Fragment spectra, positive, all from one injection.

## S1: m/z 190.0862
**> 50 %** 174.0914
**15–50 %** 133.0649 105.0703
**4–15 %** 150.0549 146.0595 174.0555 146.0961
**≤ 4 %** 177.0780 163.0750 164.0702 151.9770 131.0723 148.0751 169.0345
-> Ion formula C11H12NO2+; adduct and structure open. Elutes at 7.3 min.

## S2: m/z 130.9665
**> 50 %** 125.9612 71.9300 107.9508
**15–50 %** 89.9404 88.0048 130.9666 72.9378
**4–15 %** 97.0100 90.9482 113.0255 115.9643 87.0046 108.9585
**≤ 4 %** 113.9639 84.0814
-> Reads as inorganic or metal-containing ion. Estimated probability 0.80. Elutes at 7.3 min.

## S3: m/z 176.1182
**> 50 %** 176.1183 [C10H14N3+ precursor]
**15–50 %** 134.0714 [C7H8N3+ (loss of C3H6)] 133.0635 [C7H7N3+•]
**4–15 %** 130.0652 [C9H8N+ (loss of CH6N2)] 158.0600 116.0345
**≤ 4 %** 161.0471 130.0506 125.0025 107.0607 [C6H7N2+ (loss of C4H7N)] 158.0449 148.0756 158.0716 84.0450 112.0395 70.0295
-> Ion C10H14N3+, likely [M+H]+ of C10H13N3; structure open. Estimated probability 0.75. Elutes at 7.3 min.

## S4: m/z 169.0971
**> 50 %** 169.0972 [C8H13N2O2+ precursor] 109.0652 [C7H9O+ (loss of CH4N2O)] 123.0807
**15–50 %** 70.0659 [C4H8N+ (loss of C4H5NO2)] 95.0860 [C7H11+ (loss of CH2N2O2)] 151.0751 105.0703 79.0549 [C6H7+ (loss of C2H6N2O2)] 94.0292 [C5H4NO+ (loss of C3H9NO)] 151.0865 [C8H11N2O+ (loss of H2O)] 83.0861 [C6H11+ (loss of C2H2N2O2)] 81.0705 [C6H9+ (loss of C2H4N2O2)]
**4–15 %** 107.0859 98.0605 [C5H8NO+ (loss of C3H5NO)] 91.0547 [C7H7+ (loss of CH6N2O2)] 83.0497 [C5H7O+ (loss of C3H6N2O)] 133.0647 93.0705 [C7H9+ (loss of CH4N2O2)] 141.1021 [C7H13N2O+ (loss of CO)] 141.0917 133.0759 [C8H9N2+ (loss of 2 H2O)] 95.0497 [C6H7O+ (loss of C2H6N2O)] 81.0341 [C5H5O+ (loss of C3H8N2O)] 85.0402 [C3H5N2O+ (loss of C5H8O)] 125.0605 [C7H9O2+ (loss of CH4N2)] 111.0442 [C6H7O2+ (loss of C2H6N2)] 128.0424 96.0813 [C6H10N+ (loss of C2H3NO2)] 121.0760 [C7H9N2+ (loss of CH4O2)] 139.0869 [C7H11N2O+ (loss of CH2O)] 109.0290 [C6H5O2+ (loss of C2H8N2)] 123.0441 [C7H7O2+ (loss of CH6N2)] 127.0389 125.0708 [C6H9N2O+ (loss of C2H4O)] 72.0449 [C3H6NO+ (loss of C5H7NO)]
**≤ 4 %** 151.0502
-> Ion C8H13N2O2+, likely [M+H]+ of C8H12N2O2; structure open. Estimated probability 0.81. Elutes at 7.3 min.
Chance of each structure for C8H12N2O2 [M+H]+: Cyclo(-Ala-Pro), CC1N=C(O)C2CCCN2C1=O 0.26; N-prop-2-enoylpyrrolidine-2-carboxamide, C=CC(=O)NC(=O)C1CCCN1 0.05; something else 0.69

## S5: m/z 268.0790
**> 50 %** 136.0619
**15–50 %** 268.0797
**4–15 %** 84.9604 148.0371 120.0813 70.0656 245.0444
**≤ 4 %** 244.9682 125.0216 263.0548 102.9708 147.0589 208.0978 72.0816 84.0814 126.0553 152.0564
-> Best ion formula, uncertain: C8H18N3O3S2+. This scan alone may not settle the call. Elutes at 7.3 min.

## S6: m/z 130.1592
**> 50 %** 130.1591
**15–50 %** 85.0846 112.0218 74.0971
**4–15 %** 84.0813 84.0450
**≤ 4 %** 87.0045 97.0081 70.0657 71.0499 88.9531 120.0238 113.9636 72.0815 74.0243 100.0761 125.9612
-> Ion formula C8H20N+; adduct and structure open. This scan alone may not settle the call. Elutes at 7.3 min.

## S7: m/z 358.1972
**> 50 %** 70.0658 [C4H8N+] 245.1132 [C10H17N2O5+]
**15–50 %** 86.0970 [C5H12N+] 358.1973 [C16H28N3O6+ precursor]
**4–15 %** 183.1492 [C10H19N2O+] 211.1442 [C11H19N2O2+] 116.0709 [C5H10NO2+] 148.0608 [C5H10NO4+]
**≤ 4 %** 98.0605 243.1341 215.1397
-> Tentatively Ile-Pro-Glu, CCC(C)C(N)C(=O)N1CCCC1C(=O)NC(CCC(=O)O)C(=O)O or a related isomer (C16H27N3O6, [M+H]+). Estimated probability 0.53. Elutes at 7.4 min.
Chance of each structure for C16H27N3O6 [M+H]+: Ile-Pro-Glu, CCC(C)C(N)C(=O)N1CCCC1C(=O)NC(CCC(=O)O)C(=O)O 0.13; Leu-Pro-Glu, CC(C)CC(N)C(=O)N1CCCC1C(=O)NC(CCC(=O)O)C(=O)O 0.10; something else 0.77

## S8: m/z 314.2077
**> 50 %** 70.0658 [C4H8N+] 72.0814 [C4H10N+] 116.0709 [C5H10NO2+] 215.1390 [C10H19N2O3+ (loss of C5H9NO)]
**15–50 %** 171.1494 [C9H19N2O+] 199.1441 [C10H19N2O2+]
**4–15 %** 314.2060 [C15H28N3O4+ precursor] 169.1335 [C9H17N2O+] 197.1288 [C10H17N2O2+] 98.0606 [C5H8NO+] 136.0621
-> Tentatively Val-Val-Pro, CC(C)C(N)C(=O)NC(C(=O)N1CCCC1C(=O)O)C(C)C or a related isomer (C15H27N3O4, [M+H]+). Estimated probability 0.59. Elutes at 7.4 min.
Chance of each structure for C15H27N3O4 [M+H]+: Val-Val-Pro, CC(C)C(N)C(=O)NC(C(=O)N1CCCC1C(=O)O)C(C)C 0.59; something else 0.41

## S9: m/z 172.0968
**> 50 %** 130.0863 [C6H12NO2+ (loss of C2H2O)] 74.0243 [C2H4NO2+ (loss of C6H10O)] 148.9769 84.0813 [C5H10N+ (loss of C3H4O3)] 172.0968 [C8H14NO3+ precursor]
**15–50 %** 113.0599 [C6H9O2+ (loss of C2H5NO)] 126.0914 [C7H12NO+ (loss of CH2O2)] 130.9664 125.9611 107.9507 95.0496 [C6H7O+ (loss of C2H7NO2)]
**4–15 %** 89.9403 71.9300 85.0653 [C5H9O+ (loss of C3H5NO2)] 154.0861 [C8H12NO2+ (loss of H2O)] 72.9378
**≤ 4 %** 102.0917 112.0760
-> Ion C8H14NO3+, likely [M+H]+ of C8H13NO3; structure open. Estimated probability 0.73. Elutes at 7.4 min.

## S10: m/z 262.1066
**> 50 %** 160.0757 [C10H10NO+] 262.1068 [C14H16NO4+ precursor]
**15–50 %** 202.0859 [C12H12NO2+ (loss of C2H4O2)]
**4–15 %** 174.0912 [C11H12NO+ (loss of C3H4O3)]
**≤ 4 %** 72.0813 244.0961 132.0806 70.0656 136.0752 111.0439 86.0969
-> Best ion formula, uncertain: C14H16NO4+. Estimated probability 0.58. Elutes at 7.5 min.

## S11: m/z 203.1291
**> 50 %** 203.1292 [C11H15N4+ precursor]
**15–50 %** 121.0650 83.0609 [C4H7N2+] 161.0712
**4–15 %** 185.1082 147.1169 95.0859 [C7H11+] 119.0857 [C9H11+ (loss of C2H4N4)] 133.1014 153.1024 105.0701 [C8H9+ (loss of C3H6N4)] 70.0658 [C4H8N+] 161.1326 107.0859 [C8H11+ (loss of C3H4N4)] 185.0710 144.0804 [C10H10N+ (loss of CH5N3)] 91.0546 [C7H7+] 159.0919 [C10H11N2+ (loss of CH4N2)] 109.1015 [C8H13+ (loss of C3H2N4)] 85.0765 [C4H9N2+] 86.0970 [C5H12N+] 81.0704 [C6H9+] 81.0453 [C4H5N2+] 93.0703 [C7H9+] 121.1014 [C9H13+ (loss of C2H2N4)] 109.0763 [C6H9N2+ (loss of C5H6N2)]
**≤ 4 %** 186.1029 [C11H12N3+ (loss of NH3)] 175.0864 135.0918 [C8H11N2+ (loss of C3H4N2)] 157.0758 [C10H9N2+ (loss of CH6N2)] 94.0657 [C6H8N+] 188.0584 123.0920 [C7H11N2+ (loss of C4H4N2)] 116.0710 175.1483 114.0552
-> Best ion formula, uncertain: C11H15N4+. This scan alone may not settle the call. Estimated probability 0.71. Elutes at 7.5 min.

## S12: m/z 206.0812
**> 50 %** 149.0598 [C9H9O2+ (loss of C2H3NO)] 84.9603
**15–50 %** 180.0629 70.0659 [C4H8N+] 190.0860 148.0755 [C9H10NO+ (loss of C2H2O2)] 143.9967 162.0915 [C10H12NO+ (loss of CO2)] 107.0497 [C7H7O+ (loss of C4H5NO2)] 190.0627 [C11H10O3+•] 102.9708
**4–15 %** 190.1219 149.1077 184.9562 178.0613 134.0600 [C8H8NO+ (loss of C3H4O2)] 119.0858 [C9H11+ (loss of C2HNO3)] 120.9810 121.0651 [C8H9O+ (loss of C3H3NO2)] 184.9700 152.0460 120.0810 [C8H10N+ (loss of C3H2O3)] 95.0610 190.1061 162.0545 [C9H8NO2+ (loss of C2H4O)] 180.0405 105.0704 [C8H9+] 166.0866 107.0607 148.1120 190.0341 180.1016 166.9460 175.0522 193.0747 178.0849
-> Best ion formula, uncertain: C11H12NO3+. Estimated probability 0.65. Elutes at 7.5 min.

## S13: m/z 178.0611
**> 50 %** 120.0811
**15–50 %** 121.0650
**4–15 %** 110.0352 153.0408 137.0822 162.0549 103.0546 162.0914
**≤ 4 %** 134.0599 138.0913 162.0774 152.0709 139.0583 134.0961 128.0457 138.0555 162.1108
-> Small ions: 121.0650 C8H9O+, 110.0352 C4H4N3O+. Elutes at 7.5 min.

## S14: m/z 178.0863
**> 50 %** 178.0864 [C10H12NO2+ precursor]
**15–50 %** 105.0339 [C7H5O+ (loss of C3H7NO)] 104.0499 [C7H6N+ (loss of C3H6O2)] 136.0506
**4–15 %** 160.0506 119.0494 [C8H7O+ (loss of C2H5NO)]
**≤ 4 %** 91.0547 [C7H7+ (loss of C3H5NO2)] 132.0810 [C9H10N+ (loss of CH2O2)] 95.0497 [C6H7O+ (loss of C4H5NO)] 160.0752 [C10H10NO+ (loss of H2O)] 130.0653 [C9H8N+ (loss of CH4O2)] 150.0916 [C9H12NO+ (loss of CO)] 136.0747 105.0703 75.0446 100.0760
-> Ion C10H12NO2+, likely [M+H]+ of C10H11NO2; structure open. Class: Benzene and substituted derivatives. Estimated probability 0.86. Elutes at 7.5 min.
Chance of each structure for C10H11NO2 [M+H]+: N-(oxetan-3-yl)benzamide, O=C(NC1COC1)c1ccccc1 0.35; something else 0.65

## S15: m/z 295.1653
**> 50 %** 136.0758 [C8H10NO+] 86.0971 [C5H12N+]
**4–15 %** 119.0494 [C8H7O+] 91.0548 [C7H7+] 295.1653 [C15H23N2O4+ precursor] 182.0816 [C9H12NO3+] 147.0920 [C9H11N2+]
**≤ 4 %** 249.1586 132.1022 137.0652 165.0548 121.0651
-> Likely Ile-Tyr, CCC(C)C(N)C(=O)NC(Cc1ccc(O)cc1)C(=O)O or a close isomer (C15H22N2O4, [M+H]+). Estimated probability 0.75. Elutes at 7.6 min.
Chance of each structure for C15H22N2O4 [M+H]+: H-Leu-Tyr-OH, CC(C)CC(N)C(=O)NC(Cc1ccc(O)cc1)C(=O)O 0.30; Ile-Tyr, CCC(C)C(N)C(=O)NC(Cc1ccc(O)cc1)C(=O)O 0.06; H-Tyr-Leu-OH, CC(C)CC(NC(=O)C(N)Cc1ccc(O)cc1)C(=O)O 0.06; something else 0.58

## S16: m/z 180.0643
**> 50 %** 180.0656 [C9H10NO3+ precursor]
**15–50 %** 120.0811 151.0628 [C8H9NO2+•] 121.0650 [C8H9O+ (loss of CHNO2)] 110.0604 [C6H8NO+ (loss of C3H2O2)]
**4–15 %** 150.0550 [C8H8NO2+ (loss of CH2O)] 165.0647 162.0912 152.0921 139.0866 134.0601 [C8H8NO+ (loss of CH2O2)] 152.0710 [C8H10NO2+ (loss of CO)] 138.0551 [C7H8NO2+ (loss of C2H2O)] 153.0771
**≤ 4 %** 137.0462 162.1276 136.0505 162.0544 [C9H8NO2+ (loss of H2O)] 134.0966 118.0654 [C8H8N+ (loss of CH2O3)] 110.0713 152.1071 116.9722 138.0915 121.0281 [C7H5O2+ (loss of C2H5NO)] 103.0548 [C8H7+ (loss of CH3NO3)] 139.0591 93.0704 [C7H9+ (loss of C2HNO3)] 106.0654 [C7H8N+ (loss of C2H2O3)] 163.0371 124.0760 [C7H10NO+ (loss of C2O2)] 162.0662 91.0549 [C7H7+ (loss of C2H3NO3)] 162.1115 109.0763 178.0719
-> Best ion formula, uncertain: C9H10NO3+. Estimated probability 0.89. Elutes at 7.6 min.

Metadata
Source: Streptomyces scabies
Instrument: Q Exactive
Run details: extract: methanol; medium: YMS; genotype: wild type
Title: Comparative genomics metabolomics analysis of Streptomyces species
